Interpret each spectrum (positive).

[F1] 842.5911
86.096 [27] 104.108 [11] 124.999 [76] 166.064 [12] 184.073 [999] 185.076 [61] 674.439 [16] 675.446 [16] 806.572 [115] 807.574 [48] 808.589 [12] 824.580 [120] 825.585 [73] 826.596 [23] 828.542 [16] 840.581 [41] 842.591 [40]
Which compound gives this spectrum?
Likely the lipid PC 38:4;O2 (C46H84NO10P, [M+H]+). RT = 11.2 min.
Fragment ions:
- 124.999: C2H6O4P+
- 184.073: C5H15NO4P+
- 824.580: C46H83NO9P+ (H2O lost)
- 842.591: C46H85NO10P+ (precursor)

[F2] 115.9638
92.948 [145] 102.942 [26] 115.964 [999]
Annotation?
Likely inorganic or metal-containing ion. This scan alone may not settle the call. RT = 11.2 min

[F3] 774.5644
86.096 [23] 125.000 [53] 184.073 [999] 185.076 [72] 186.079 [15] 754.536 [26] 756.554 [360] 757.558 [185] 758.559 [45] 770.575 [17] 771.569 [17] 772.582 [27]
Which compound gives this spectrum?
Likely formula C42H80NO9P ([M+H]+, ion C42H81NO9P+). Class: Glycerophospholipids. RT = 11.2 min.
Fragment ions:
- 125.000: C2H6O4P+
- 184.073: C5H15NO4P+
- 756.554: C42H79NO8P+ (H2O lost)

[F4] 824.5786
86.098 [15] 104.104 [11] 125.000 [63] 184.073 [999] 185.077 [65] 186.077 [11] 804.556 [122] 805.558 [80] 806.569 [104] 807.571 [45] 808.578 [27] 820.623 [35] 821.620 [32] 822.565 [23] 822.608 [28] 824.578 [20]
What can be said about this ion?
Likely the lipid PC 38:5;O (C46H82NO9P, [M+H]+). RT = 11.3 min.
Fragment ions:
- 125.000: C2H6O4P+
- 184.073: C5H15NO4P+
- 806.569: C46H81NO8P+ (H2O lost)
- 824.578: C46H83NO9P+ (precursor)

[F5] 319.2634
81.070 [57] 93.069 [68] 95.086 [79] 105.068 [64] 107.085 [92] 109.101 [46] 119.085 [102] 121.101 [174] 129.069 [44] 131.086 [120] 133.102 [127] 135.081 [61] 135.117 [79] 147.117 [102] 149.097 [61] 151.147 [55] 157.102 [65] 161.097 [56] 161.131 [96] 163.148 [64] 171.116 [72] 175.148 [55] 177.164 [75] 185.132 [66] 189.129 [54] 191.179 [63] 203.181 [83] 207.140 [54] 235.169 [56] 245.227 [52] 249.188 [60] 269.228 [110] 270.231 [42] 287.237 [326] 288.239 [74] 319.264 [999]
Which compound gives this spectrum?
Tentatively the lipid FA 20:4 methyl ester (C21H34O2, [M+H]+). RT = 11.3 min.
Fragment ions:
- 81.070: C6H9+
- 93.069: C7H9+
- 95.086: C7H11+
- 107.085: C8H11+
- 109.101: C8H13+
- 119.085: C9H11+
- 121.101: C9H13+
- 129.069: C10H9+
- 131.086: C10H11+
- 133.102: C10H13+
- 135.081: C9H11O+
- 135.117: C10H15+
- 147.117: C11H15+
- 149.097: C10H13O+
- 161.131: C12H17+
- 163.148: C12H19+
- 171.116: C13H15+
- 175.148: C13H19+
- 177.164: C13H21+
- 191.179: C14H23+
- 235.169: C15H23O2+ (C6H12 lost)
- 287.237: C20H31O+ (CH4O lost)
- 319.264: C21H35O2+ (precursor)

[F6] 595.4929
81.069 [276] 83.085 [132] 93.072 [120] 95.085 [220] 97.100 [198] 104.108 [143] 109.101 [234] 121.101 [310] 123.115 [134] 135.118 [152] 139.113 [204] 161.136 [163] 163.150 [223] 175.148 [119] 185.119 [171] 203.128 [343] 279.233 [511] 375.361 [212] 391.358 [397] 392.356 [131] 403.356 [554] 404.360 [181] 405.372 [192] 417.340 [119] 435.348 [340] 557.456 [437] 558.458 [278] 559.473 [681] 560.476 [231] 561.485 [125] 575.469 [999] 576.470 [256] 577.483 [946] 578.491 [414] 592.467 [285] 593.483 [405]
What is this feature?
Ion formula probably C36H67O6+. RT = 11.3 min

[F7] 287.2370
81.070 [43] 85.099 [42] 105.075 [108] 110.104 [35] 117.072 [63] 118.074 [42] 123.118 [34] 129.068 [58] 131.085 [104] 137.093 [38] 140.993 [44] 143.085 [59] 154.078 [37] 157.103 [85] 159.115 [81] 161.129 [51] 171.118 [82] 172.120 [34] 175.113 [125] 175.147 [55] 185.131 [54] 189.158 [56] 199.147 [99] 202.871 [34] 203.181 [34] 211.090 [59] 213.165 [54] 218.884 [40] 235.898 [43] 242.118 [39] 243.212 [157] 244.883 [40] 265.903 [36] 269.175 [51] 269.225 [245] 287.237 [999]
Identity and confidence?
Ion formula C20H31O+; adduct and structure open. May be an in-source fragment. RT = 11.3 min

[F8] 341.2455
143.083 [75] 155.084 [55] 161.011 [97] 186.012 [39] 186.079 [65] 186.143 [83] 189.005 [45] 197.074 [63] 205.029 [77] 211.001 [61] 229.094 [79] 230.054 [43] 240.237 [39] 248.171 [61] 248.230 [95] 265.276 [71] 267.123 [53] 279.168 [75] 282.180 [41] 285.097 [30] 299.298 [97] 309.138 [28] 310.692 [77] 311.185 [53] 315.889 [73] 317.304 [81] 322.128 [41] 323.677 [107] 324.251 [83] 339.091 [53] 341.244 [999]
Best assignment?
Ion formula C21H34NaO2+; adduct and structure open. Another ion of the same compound would help confirm this. RT = 11.3 min

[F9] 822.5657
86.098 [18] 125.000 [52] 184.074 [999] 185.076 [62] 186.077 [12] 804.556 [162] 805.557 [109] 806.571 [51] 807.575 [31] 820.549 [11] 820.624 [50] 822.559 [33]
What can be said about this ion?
Likely the lipid PC 38:6;O (C46H80NO9P, [M+H]+). RT = 11.3 min.
Fragment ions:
- 125.000: C2H6O4P+
- 184.074: C5H15NO4P+
- 804.556: C46H79NO8P+ (H2O lost)
- 822.559: C46H81NO9P+ (precursor)

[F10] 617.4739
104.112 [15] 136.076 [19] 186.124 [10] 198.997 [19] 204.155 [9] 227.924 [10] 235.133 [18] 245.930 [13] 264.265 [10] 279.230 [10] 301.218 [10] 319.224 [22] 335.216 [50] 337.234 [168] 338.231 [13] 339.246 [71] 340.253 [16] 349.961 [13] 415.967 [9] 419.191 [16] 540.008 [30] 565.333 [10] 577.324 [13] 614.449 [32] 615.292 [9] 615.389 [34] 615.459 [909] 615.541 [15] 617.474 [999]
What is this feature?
Ion formula probably C36H66NaO6+. This scan alone may not settle the call. RT = 11.4 min

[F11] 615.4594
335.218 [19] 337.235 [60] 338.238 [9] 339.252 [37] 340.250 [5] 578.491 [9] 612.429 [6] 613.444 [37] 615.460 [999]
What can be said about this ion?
Likely formula C36H64O6 ([M+Na]+, ion C36H64NaO6+). RT = 11.4 min.
Fragment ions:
- 335.218: C18H32NaO4+
- 337.235: C18H34NaO4+
- 339.252: C20H35O4+
- 615.460: C36H64NaO6+ (precursor)

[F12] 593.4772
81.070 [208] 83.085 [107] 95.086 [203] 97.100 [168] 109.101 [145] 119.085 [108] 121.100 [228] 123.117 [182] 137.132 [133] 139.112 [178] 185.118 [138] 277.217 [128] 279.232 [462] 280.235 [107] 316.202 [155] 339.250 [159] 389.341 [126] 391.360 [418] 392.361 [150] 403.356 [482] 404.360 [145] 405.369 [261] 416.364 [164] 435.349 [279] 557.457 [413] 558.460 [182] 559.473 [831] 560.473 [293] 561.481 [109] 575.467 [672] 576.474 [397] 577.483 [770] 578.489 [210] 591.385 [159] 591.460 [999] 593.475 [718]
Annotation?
Ion formula C36H65O6+; adduct and structure open. RT = 11.4 min.
Fragment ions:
- 81.070: C6H9+
- 83.085: C6H11+
- 95.086: C7H11+
- 97.100: C7H13+
- 109.101: C8H13+
- 119.085: C9H11+
- 121.100: C9H13+
- 123.117: C9H15+
- 137.132: C10H17+
- 139.112: C9H15O+
- 185.118: C10H17O3+
- 277.217: C18H29O2+
- 279.232: C18H31O2+
- 316.202: C20H28O3+•
- 389.341: C26H45O2+
- 403.356: C27H47O2+
- 416.364: C28H48O2+•
- 557.457: C36H61O4+ (2 H2O lost)
- 575.467: C36H63O5+ (H2O lost)
- 576.474: C36H64O5+•
- 593.475: C36H65O6+ (precursor)

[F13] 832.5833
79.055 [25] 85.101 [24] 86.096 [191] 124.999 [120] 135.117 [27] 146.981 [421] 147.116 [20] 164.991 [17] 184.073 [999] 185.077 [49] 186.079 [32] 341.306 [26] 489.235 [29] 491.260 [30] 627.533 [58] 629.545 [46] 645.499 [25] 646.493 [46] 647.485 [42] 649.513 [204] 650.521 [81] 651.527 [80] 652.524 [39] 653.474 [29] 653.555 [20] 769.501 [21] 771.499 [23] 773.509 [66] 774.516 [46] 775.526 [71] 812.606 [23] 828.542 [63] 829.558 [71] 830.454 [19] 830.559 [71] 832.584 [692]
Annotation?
Likely formula C48H82NO8P ([M+H]+, ion C48H83NO8P+). Class: Glycerophospholipids. RT = 11.4 min.
Fragment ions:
- 86.096: C5H12N+
- 124.999: C2H6O4P+
- 184.073: C5H15NO4P+
- 627.533: C41H71O4+
- 773.509: C45H74O8P+ (C3H9N lost)
- 775.526: C45H76O8P+ (C3H7N lost)
- 832.584: C48H83NO8P+ (precursor)

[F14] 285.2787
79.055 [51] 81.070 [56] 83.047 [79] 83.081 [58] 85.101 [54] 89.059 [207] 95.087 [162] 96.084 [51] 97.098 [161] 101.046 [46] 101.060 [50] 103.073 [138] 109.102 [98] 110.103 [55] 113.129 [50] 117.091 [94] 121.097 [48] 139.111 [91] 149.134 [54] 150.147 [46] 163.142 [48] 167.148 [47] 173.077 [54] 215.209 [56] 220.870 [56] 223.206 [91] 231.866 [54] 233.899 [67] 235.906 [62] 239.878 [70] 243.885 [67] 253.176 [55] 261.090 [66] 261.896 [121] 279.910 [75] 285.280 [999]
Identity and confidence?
Ion formula C18H37O2+; adduct and structure open. RT = 11.4 min

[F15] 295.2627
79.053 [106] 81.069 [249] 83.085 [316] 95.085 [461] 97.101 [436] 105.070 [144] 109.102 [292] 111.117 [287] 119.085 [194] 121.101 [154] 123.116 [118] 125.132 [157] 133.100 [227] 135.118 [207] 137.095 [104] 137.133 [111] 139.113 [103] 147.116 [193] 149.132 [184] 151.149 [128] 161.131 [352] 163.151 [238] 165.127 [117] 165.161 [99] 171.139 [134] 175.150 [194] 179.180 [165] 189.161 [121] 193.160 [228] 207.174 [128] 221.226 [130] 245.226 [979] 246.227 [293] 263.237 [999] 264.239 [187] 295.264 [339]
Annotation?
Likely formula C19H34O2 ([M+H]+, ion C19H35O2+). RT = 11.5 min.
Fragment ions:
- 79.053: C6H7+
- 81.069: C6H9+
- 83.085: C6H11+
- 95.085: C7H11+
- 97.101: C7H13+
- 105.070: C8H9+
- 109.102: C8H13+
- 111.117: C8H15+
- 119.085: C9H11+
- 121.101: C9H13+
- 123.116: C9H15+
- 125.132: C9H17+
- 133.100: C10H13+
- 135.118: C10H15+
- 137.133: C10H17+
- 147.116: C11H15+
- 149.132: C11H17+
- 151.149: C11H19+
- 165.127: C11H17O+
- 171.139: C10H19O2+
- 179.180: C13H23+
- 207.174: C14H23O+ (C5H12O lost)
- 221.226: C16H29+ (C3H6O2 lost)
- 245.226: C18H29+ (CH6O2 lost)
- 263.237: C18H31O+ (CH4O lost)
- 295.264: C19H35O2+ (precursor)

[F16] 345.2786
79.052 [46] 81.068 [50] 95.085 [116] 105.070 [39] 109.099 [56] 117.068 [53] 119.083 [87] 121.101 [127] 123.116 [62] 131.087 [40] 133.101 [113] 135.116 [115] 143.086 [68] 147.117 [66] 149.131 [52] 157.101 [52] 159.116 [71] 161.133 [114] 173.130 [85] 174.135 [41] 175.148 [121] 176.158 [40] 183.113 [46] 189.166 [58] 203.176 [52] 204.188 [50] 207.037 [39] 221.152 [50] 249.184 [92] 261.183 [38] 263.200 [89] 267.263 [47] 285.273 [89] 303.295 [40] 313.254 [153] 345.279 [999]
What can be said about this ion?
Ion formula C23H37O2+; adduct and structure open. RT = 11.5 min

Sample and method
Organism: Homo sapiens
Instrument: maXis 4G
Preparation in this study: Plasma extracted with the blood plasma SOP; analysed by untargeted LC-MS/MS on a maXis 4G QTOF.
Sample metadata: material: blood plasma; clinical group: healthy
Data set: Nobel twin study blood plasma
Tags: blood, serum, twins, NAFLD, Cirrhosis
MassIVE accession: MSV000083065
